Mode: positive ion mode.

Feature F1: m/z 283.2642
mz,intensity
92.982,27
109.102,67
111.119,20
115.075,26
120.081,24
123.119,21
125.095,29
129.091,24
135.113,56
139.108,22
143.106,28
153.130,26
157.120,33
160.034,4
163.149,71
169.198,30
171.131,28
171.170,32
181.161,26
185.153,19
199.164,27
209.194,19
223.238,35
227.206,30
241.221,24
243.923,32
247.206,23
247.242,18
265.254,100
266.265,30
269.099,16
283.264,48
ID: Mass differences fit H2O to 265.254, 2 H2O to 247.242. Formula candidates: C18H35O2+ (score 0.72, explains 33%). The first would be C18H34O2 as [M+H]+. Assuming C18H35O2+: assigned ions: 265.254 C18H33O+, 247.242 C18H31+, 185.153 C11H21O2+, 181.161 C12H21O+, 143.106 C8H15O2+, 129.091 C7H13O2+, 125.095 C8H13O+, 123.119 C9H15+, 115.075 C6H11O2+, 109.102 C8H13+. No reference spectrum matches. Eluted at 7.8 min.

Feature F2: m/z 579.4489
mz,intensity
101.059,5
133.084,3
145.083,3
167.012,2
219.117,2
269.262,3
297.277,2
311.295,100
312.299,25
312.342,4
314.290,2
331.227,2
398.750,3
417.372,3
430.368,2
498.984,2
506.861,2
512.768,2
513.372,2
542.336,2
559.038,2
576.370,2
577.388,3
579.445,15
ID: Tentative composition C31H63O9+. Eluted at 7.8 min.
Chance of each structure for C31H62O9 [M+H]+: CCCCCCCCCCCCCCCCCC(=O)OCCOCC(COCCOCCOCCO)OCCO (in silico): 0.10 | none of these: 0.90
Peak assignments: 579.445 = precursor | 311.295 = C20H39O2+ | 101.059 = C5H9O2+

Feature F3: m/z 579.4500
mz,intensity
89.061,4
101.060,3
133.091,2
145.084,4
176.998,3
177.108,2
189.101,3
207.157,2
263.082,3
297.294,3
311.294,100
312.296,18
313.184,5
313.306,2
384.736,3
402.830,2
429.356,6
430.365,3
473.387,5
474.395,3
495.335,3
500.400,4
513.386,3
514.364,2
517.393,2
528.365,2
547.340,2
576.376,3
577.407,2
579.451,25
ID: Tentative composition C31H63O9+. Eluted at 7.9 min.
Chance of each structure for C31H62O9 [M+H]+: CCCCCCCCCCCCCCCCCC(=O)OCCOCC(COCCOCCOCCO)OCCO (in silico): 0.10 | none of these: 0.90
Peak assignments: 579.451 = precursor | 473.387 = C27H53O6+ | 429.356 = C25H49O5+ | 313.184 = C13H29O8+ | 311.294 = C20H39O2+

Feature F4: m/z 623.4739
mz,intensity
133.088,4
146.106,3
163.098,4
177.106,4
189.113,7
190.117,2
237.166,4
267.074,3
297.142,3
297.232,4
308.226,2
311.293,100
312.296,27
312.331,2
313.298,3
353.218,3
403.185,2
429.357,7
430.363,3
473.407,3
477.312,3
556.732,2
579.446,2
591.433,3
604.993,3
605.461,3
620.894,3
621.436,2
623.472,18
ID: Ion C33H67O10+, likely [M+H]+ of C33H66O10; structure open. Class: Glycerolipids. A better scan would help confirm this. Eluted at 7.9 min.
Peak assignments: 623.472 = precursor | 429.357 = C25H49O5+ | 311.293 = C20H39O2+ | 189.113 = C9H17O4+ | 163.098 = C7H15O4+

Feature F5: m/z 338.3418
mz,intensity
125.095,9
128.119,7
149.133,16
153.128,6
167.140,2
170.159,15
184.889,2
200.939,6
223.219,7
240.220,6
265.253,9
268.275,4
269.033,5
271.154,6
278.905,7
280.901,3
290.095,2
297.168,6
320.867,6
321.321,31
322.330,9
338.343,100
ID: Tentative composition C22H44NO+. A better scan would help confirm this. Eluted at 8.4 min.

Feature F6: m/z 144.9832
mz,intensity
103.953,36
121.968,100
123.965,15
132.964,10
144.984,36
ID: Likely inorganic or metal-containing ion. Eluted at 8.6 min.

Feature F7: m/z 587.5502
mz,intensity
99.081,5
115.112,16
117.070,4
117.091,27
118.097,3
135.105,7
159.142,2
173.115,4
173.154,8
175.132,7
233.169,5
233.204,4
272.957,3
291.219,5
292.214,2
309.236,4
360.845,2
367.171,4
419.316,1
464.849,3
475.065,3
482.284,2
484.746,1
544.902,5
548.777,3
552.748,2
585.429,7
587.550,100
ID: Likely N-[2-(hexadecanoylamino)ethyl]octadecanamide, CCCCCCCCCCCCCCCCCC(=O)NCCNC(=O)CCCCCCCCCCCCCCC or a close isomer (C36H72N2O2, [M+Na]+). Class: Fatty Acyls. This ion alone may not settle the call. Eluted at 8.7 min.
Peak assignments: 587.550 = precursor | 233.204 = C15H25N2+ | 173.154 = C10H21O2+ | 117.091 = C6H13O2+ | 117.070 = C9H9+ | 115.112 = C7H15O+ | 99.081 = C6H11O+

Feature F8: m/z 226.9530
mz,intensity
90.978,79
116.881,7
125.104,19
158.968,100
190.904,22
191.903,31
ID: Reads as salt cluster ion (C3HO4F3Na3+). A better scan would help confirm this. Eluted at 8.8 min.

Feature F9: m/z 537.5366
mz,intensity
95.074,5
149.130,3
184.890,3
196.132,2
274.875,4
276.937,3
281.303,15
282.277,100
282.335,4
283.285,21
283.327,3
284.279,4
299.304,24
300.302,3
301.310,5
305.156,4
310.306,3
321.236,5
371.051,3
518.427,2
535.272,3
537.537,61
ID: [M+H]+ of C34H68N2O2; a weak lead is N-[2-(hexadecanoylamino)ethyl]hexadecanamide, CCCCCCCCCCCCCCCC(=O)NCCNC(=O)CCCCCCCCCCCCCCC or something close to it. Class: Fatty Acyls. Eluted at 8.9 min.
Chance of each structure for C34H68N2O2 [M+H]+: N-[2-(hexadecanoylamino)ethyl]hexadecanamide, CCCCCCCCCCCCCCCC(=O)NCCNC(=O)CCCCCCCCCCCCCCC: 0.62 | none of these: 0.38
Peak assignments: 537.537 = precursor | 299.304 = C18H39N2O+ | 282.277 = C18H36NO+

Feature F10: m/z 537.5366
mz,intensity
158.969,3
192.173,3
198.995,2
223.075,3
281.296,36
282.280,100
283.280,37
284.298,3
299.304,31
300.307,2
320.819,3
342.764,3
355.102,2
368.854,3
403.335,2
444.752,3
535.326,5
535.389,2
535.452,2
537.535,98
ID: [M+H]+ of C34H68N2O2; a weak lead is N-[2-(hexadecanoylamino)ethyl]hexadecanamide, CCCCCCCCCCCCCCCC(=O)NCCNC(=O)CCCCCCCCCCCCCCC or something close to it. Class: Fatty Acyls. A better scan would help confirm this. Eluted at 8.9 min.
Chance of each structure for C34H68N2O2 [M+H]+: N-[2-(hexadecanoylamino)ethyl]hexadecanamide, CCCCCCCCCCCCCCCC(=O)NCCNC(=O)CCCCCCCCCCCCCCC: 0.59 | none of these: 0.41
Peak assignments: 537.535 = precursor | 299.304 = C18H39N2O+ | 282.280 = C18H36NO+ | 281.296 = C18H37N2+

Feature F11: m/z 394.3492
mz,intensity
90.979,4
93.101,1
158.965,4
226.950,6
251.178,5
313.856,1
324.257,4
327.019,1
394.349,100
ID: Tentative composition C28H44N+. A better scan would help confirm this. Eluted at 9.0 min.

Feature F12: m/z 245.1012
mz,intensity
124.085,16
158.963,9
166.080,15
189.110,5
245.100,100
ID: Tentative composition C10H14N4NaO2+. Eluted at 9.3 min.

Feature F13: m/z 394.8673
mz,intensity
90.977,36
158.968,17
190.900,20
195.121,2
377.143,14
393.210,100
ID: Likely inorganic or metal-containing ion. Eluted at 9.3 min.

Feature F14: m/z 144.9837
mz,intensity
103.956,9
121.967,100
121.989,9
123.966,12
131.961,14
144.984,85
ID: Tentative composition C5H2N2NaS+. A better scan would help confirm this. Much of the strong signal is not assigned to this ion. Eluted at 9.3 min.

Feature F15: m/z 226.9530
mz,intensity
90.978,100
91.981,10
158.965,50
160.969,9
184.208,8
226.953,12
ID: Reads as salt cluster ion (C3HO4F3Na3+). A better scan would help confirm this. Eluted at 9.4 min.

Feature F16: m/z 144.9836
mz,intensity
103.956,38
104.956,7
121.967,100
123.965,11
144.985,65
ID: Likely inorganic or metal-containing ion. Eluted at 9.4 min.

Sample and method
Organism: Homo sapiens
Mass spectrometer: maXis
Study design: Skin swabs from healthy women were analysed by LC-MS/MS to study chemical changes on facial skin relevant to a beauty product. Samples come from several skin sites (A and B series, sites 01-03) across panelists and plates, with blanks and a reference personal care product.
Material: facial skin swab
Clinical group: healthy
Method: C18 reverse phase, ESI positive, maXis
Extract: ethanol-water 1:1
Data set: Shiseido skin samples
Tags: skin, beauty products
